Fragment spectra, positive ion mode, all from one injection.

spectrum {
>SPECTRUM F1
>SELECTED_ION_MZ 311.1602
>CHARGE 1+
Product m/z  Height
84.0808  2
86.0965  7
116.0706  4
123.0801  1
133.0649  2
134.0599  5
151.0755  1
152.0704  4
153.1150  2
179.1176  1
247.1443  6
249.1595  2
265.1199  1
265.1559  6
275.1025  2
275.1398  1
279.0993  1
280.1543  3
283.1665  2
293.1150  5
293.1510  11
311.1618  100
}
Best ion formula, uncertain: C15H23N2O5+. Observed at 151 s.
Fragment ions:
84.0808 C5H10N+
86.0965 C5H12N+
116.0706 C5H10NO2+
123.0801 C8H11O+
133.0649 C9H9O+
134.0599 C8H8NO+
151.0755 C9H11O2+
152.0704 C8H10NO2+
179.1176 C10H15N2O+
247.1443 C14H19N2O2+ loss of CH2O2 + H2O
249.1595 C14H21N2O2+ loss of CH2O3
275.1398 C15H19N2O3+ loss of 2 H2O
311.1618 precursor

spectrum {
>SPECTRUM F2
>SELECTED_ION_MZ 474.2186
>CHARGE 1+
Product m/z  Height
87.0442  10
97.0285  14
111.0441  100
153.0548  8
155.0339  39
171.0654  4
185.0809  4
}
Likely formula C18H32O13 ([M+NH4]+, ion C18H36NO13+). Observed at 171 s.
Fragment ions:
87.0442 C4H7O2+
97.0285 C5H5O2+
111.0441 C6H7O2+
153.0548 C8H9O3+
155.0339 C7H7O4+
171.0654 C8H11O4+
185.0809 C9H13O4+

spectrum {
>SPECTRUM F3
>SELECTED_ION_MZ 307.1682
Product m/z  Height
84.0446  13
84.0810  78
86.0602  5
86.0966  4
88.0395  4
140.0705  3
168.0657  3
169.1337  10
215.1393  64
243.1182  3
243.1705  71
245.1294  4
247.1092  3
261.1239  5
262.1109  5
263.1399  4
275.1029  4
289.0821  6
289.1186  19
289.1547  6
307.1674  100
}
Formula candidates: C13H27N2O4S+ (score 0.83, explains 68%). The first would be C13H26N2O4S as [M+H]+. Assuming C13H27N2O4S+: main product ions: 262.1109 C11H20NO4S+, 243.1705 C12H23N2O3+, 215.1393 C10H19N2O3+, 169.1337 C9H17N2O+, 168.0657 C8H10NO3+, 140.0705 C7H10NO2+, 88.0395 C3H6NO2+, 86.0966 C5H12N+, 86.0602 C4H8NO+, 84.0810 C5H10N+, 84.0446 C4H6NO+. Observed at 163 s.

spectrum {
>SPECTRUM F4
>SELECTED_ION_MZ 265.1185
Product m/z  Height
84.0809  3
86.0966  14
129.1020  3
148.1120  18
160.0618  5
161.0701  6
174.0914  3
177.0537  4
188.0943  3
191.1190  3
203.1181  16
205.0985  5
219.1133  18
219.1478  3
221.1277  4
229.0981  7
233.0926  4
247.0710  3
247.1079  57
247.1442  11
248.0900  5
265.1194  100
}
Likely formula C13H16N2O4 ([M+H]+, ion C13H17N2O4+). Observed at 165 s.
Fragment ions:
84.0809 C5H10N+
86.0966 C5H12N+
129.1020 C6H13N2O+
148.1120 C10H14N+
161.0701 C9H9N2O+
174.0914 C11H12NO+ loss of C2H5NO3
177.0537 C10H9O3+ loss of C3H8N2O
203.1181 C12H15N2O+ loss of CH2O3
219.1133 C12H15N2O2+ loss of CH2O2
221.1277 C12H17N2O2+ loss of CO2
233.0926 C12H13N2O3+ loss of CH4O
247.1079 C13H15N2O3+ loss of H2O
265.1194 precursor

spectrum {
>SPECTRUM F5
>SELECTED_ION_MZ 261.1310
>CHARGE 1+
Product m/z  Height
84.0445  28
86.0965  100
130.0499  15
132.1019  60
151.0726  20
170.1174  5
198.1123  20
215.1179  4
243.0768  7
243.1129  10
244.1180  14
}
Low-mass fragments fit 132.1019 C6H14NO2+, 86.0965 C5H12N+, 84.0445 C4H6NO+. Observed at 153 s.

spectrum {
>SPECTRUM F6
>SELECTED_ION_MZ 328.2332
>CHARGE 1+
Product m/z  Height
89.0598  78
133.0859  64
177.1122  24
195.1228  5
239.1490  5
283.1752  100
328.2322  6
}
[M+NH4]+ of C14H30O7; best candidate, uncertain: CCOCCOCCOCCOCCOCCOCCO. Observed at 175 s.
Ranked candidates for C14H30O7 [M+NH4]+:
CCOCCOCCOCCOCCOCCOCCO: 63%
something else: 37%
Fragment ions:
89.0598 C4H9O2+
133.0859 C6H13O3+
177.1122 C8H17O4+
195.1228 C8H19O5+
239.1490 C10H23O6+ loss of C4H11NO
283.1752 C12H27O7+ loss of C2H7N
328.2322 precursor

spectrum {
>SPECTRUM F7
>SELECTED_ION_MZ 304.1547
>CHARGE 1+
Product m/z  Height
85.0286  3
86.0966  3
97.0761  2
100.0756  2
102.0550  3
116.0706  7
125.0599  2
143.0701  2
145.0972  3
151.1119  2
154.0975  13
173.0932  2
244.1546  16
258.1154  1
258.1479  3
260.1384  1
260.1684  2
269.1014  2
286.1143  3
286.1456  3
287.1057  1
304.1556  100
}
Mass differences fit CH2O2 to 258.1479. Low-mass fragments fit 154.0975 C7H12N3O+, 151.1119 C10H15O+, 145.0972 C6H13N2O2+, 143.0701 C7H11O3+, 125.0599 C7H9O2+, 116.0706 C5H10NO2+, 102.0550 C4H8NO2+, 100.0756 C5H10NO+, 97.0761 C5H9N2+, 86.0966 C5H12N+, 85.0286 C4H5O2+. Observed at 169 s.

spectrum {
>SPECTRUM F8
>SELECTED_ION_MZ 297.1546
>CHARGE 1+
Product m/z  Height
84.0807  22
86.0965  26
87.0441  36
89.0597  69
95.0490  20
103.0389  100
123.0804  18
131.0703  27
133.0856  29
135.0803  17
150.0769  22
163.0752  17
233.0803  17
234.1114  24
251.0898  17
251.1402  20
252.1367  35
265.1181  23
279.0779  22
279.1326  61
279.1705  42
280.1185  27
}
Low-mass fragments fit 150.0769 C6H8N5+, 133.0856 C6H13O3+, 131.0703 C6H11O3+, 103.0389 C4H7O3+, 95.0490 C6H7O+, 89.0597 C4H9O2+, 87.0441 C4H7O2+, 86.0965 C5H12N+, 84.0807 C5H10N+. Observed at 183 s.

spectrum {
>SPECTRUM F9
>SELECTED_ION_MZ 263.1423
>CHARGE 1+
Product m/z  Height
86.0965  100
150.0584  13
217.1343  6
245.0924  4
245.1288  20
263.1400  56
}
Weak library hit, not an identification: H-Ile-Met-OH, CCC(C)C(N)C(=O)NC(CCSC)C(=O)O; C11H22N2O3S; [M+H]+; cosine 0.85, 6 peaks. Formula candidates: C11H23N2O3S+ (score 0.87, explains 51%). The first would be C11H22N2O3S as [M+H]+. Assuming C11H23N2O3S+: main product ions: 150.0584 C5H12NO2S+, 86.0965 C5H12N+. Observed at 170 s.

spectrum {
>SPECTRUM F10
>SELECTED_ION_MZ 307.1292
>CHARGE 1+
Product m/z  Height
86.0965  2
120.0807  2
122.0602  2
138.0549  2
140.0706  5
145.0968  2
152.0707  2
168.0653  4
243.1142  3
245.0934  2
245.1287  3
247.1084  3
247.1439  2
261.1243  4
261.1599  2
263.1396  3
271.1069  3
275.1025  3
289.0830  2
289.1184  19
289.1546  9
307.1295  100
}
Likely formula C15H18N2O5 ([M+H]+, ion C15H19N2O5+). Observed at 183 s.
Fragment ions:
86.0965 C5H12N+
120.0807 C8H10N+
122.0602 C7H8NO+
138.0549 C7H8NO2+
140.0706 C7H10NO2+
145.0968 C6H13N2O2+
152.0707 C8H10NO2+
168.0653 C8H10NO3+
245.1287 C14H17N2O2+ loss of CH2O3
247.1084 C13H15N2O3+ loss of C2H4O2
263.1396 C14H19N2O3+ loss of CO2
271.1069 C15H15N2O3+ loss of 2 H2O
275.1025 C14H15N2O4+ loss of CH4O
289.1184 C15H17N2O4+ loss of H2O
307.1295 precursor

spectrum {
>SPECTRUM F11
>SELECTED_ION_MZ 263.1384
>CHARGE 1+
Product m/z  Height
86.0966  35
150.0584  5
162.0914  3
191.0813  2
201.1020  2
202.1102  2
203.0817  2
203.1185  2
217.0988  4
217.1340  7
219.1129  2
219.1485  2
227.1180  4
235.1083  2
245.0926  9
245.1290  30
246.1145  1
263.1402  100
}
Best ion formula, uncertain: C14H19N2O3+. Observed at 173 s.
Fragment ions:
86.0966 C5H12N+
162.0914 C10H12NO+
191.0813 C10H11N2O2+ loss of C4H8O
201.1020 C12H13N2O+ loss of C2H6O2
203.0817 C11H11N2O2+ loss of C3H8O
203.1185 C12H15N2O+ loss of C2H4O2
217.1340 C13H17N2O+ loss of CH2O2
219.1129 C12H15N2O2+ loss of C2H4O
219.1485 C13H19N2O+ loss of CO2
227.1180 C14H15N2O+ loss of 2 H2O
235.1083 C12H15N2O3+ loss of C2H4
245.1290 C14H17N2O2+ loss of H2O
263.1402 precursor

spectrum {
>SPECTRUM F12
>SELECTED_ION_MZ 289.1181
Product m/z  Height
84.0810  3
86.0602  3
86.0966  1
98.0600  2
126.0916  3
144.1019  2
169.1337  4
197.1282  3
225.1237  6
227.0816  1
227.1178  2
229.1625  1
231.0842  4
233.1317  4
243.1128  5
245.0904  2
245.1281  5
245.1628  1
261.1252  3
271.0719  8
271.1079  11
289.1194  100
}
Likely formula C15H16N2O4 ([M+H]+, ion C15H17N2O4+). Observed at 156 s.

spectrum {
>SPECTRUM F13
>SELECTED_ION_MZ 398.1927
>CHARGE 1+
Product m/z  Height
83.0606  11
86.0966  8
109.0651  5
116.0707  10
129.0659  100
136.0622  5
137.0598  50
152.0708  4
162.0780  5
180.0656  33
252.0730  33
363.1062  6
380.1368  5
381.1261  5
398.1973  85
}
Formula candidates: C18H28N3O7+ (score 0.28, explains 59%). Low-mass fragments fit 137.0598 C8H9O2+, 136.0622 C5H6N5+, 129.0659 C5H9N2O2+, 116.0707 C5H10NO2+, 109.0651 C7H9O+, 86.0966 C5H12N+, 83.0606 C4H7N2+. Observed at 166 s.

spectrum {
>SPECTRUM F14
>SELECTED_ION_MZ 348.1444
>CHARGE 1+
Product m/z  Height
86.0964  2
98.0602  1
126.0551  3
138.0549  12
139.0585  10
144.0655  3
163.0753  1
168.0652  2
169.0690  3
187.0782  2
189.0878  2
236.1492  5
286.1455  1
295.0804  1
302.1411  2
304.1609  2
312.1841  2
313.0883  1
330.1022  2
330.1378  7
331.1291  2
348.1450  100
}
Best ion formula, uncertain: C18H22NO6+. Observed at 153 s.

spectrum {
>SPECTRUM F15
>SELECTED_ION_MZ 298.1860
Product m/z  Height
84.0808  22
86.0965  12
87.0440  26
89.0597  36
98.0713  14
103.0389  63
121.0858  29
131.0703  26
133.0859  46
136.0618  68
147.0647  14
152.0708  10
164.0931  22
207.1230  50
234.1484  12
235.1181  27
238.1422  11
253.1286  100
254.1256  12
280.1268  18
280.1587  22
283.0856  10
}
Composition C12H28NO7+; not identified further. A better scan would help confirm this. Observed at 152 s.
Fragment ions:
87.0440 C4H7O2+
89.0597 C4H9O2+
103.0389 C4H7O3+
131.0703 C6H11O3+
133.0859 C6H13O3+
147.0647 C6H11O4+
152.0708 C8H10NO2+
207.1230 C9H19O5+ loss of C3H9NO2
235.1181 C10H19O6+ loss of C2H9NO
253.1286 C10H21O7+ loss of C2H7N

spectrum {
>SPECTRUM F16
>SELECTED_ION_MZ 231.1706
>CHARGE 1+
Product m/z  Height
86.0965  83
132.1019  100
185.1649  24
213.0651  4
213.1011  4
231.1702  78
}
Likely formula C11H22N2O3 ([M+H]+, ion C11H23N2O3+). Likely class: Carboxylic acids and derivatives. Observed at 169 s.
Ranked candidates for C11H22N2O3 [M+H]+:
Valylleucine, CC(C)CC(NC(=O)C(N)C(C)C)C(=O)O: 25%
ValylIsoleucine, CCC(C)C(NC(=O)C(N)C(C)C)C(=O)O: 11%
Leucylvaline, CC(C)CC(N)C(=O)NC(C(=O)O)C(C)C: 4%
something else: 60%
Fragment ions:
86.0965 C5H12N+
132.1019 C6H14NO2+ loss of C5H9NO
185.1649 C10H21N2O+ loss of CH2O2
231.1702 precursor

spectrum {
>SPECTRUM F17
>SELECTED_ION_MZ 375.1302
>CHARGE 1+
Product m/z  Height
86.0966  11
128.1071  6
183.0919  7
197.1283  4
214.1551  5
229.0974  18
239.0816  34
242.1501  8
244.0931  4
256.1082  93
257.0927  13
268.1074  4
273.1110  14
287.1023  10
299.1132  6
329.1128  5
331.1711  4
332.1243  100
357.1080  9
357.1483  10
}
Formula candidates: C17H19N4O6+ (score 0.49, explains 81%). Mass differences fit HNCO to 332.1243. Low-mass fragments fit 128.1071 C7H14NO+, 86.0966 C5H12N+. Observed at 159 s.

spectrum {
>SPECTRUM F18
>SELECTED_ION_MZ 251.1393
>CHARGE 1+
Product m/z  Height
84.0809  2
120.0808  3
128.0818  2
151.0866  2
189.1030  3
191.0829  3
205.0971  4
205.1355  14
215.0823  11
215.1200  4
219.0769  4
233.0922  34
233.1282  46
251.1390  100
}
Likely formula C13H18N2O3 ([M+H]+, ion C13H19N2O3+). Observed at 173 s.

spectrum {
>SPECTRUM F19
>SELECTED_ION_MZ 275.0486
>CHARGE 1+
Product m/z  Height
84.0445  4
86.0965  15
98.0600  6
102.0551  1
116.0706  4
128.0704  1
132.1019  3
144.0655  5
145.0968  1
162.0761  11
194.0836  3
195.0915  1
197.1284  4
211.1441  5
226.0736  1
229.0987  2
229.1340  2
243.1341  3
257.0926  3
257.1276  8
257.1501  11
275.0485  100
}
Best ion formula, uncertain: C13H11N2O3S+. Observed at 182 s.

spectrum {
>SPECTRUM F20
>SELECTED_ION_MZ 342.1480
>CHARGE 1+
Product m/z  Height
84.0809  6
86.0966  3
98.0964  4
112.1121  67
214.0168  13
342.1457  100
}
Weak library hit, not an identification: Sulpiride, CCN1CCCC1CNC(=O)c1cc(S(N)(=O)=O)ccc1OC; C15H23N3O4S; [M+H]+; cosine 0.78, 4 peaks. Formula candidates: C15H24N3O4S+ (score 0.46, explains 66%). Low-mass fragments fit 112.1121 C7H14N+, 98.0964 C6H12N+, 84.0809 C5H10N+. Observed at 159 s.

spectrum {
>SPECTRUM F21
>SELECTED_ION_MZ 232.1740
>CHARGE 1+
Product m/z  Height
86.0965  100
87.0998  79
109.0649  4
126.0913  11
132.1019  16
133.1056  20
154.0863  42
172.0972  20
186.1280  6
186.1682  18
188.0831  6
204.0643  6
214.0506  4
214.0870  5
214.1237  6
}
Tentatively H-Ile-Val-OH, CCC(C)C(N)C(=O)NC(C(=O)O)C(C)C or a related isomer (C11H22N2O3, [M+H]+). The selected precursor is its M+1 isotope peak. Observed at 158 s.

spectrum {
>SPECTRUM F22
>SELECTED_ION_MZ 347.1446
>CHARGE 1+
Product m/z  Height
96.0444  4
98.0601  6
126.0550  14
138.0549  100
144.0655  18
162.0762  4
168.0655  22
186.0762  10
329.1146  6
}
[M+H-H2O]+ of C14H24N2O9; best candidate, uncertain: (NAM)-A, CC(=O)NC1C(O)OC(CO)C(O)C1OC(C)C(=O)NC(C)C(=O)O. Likely class: Organooxygen compounds. Observed at 154 s.
Ranked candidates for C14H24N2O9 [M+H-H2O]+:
(NAM)-A, CC(=O)NC1C(O)OC(CO)C(O)C1OC(C)C(=O)NC(C)C(=O)O: 51%
something else: 49%
Fragment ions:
96.0444 C5H6NO+
98.0601 C5H8NO+
126.0550 C6H8NO2+
138.0549 C7H8NO2+
144.0655 C6H10NO3+
162.0762 C6H12NO4+
168.0655 C8H10NO3+
186.0762 C8H12NO4+

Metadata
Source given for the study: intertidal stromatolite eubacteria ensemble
Mass spectrometer: Q Exactive
Sample: material: pool water (dissolved organic matter); method: C18 reverse phase, positive ESI, Q Exactive; setting: stromatolite barrage pool; site: S7; extract: methanol (100%)
Project: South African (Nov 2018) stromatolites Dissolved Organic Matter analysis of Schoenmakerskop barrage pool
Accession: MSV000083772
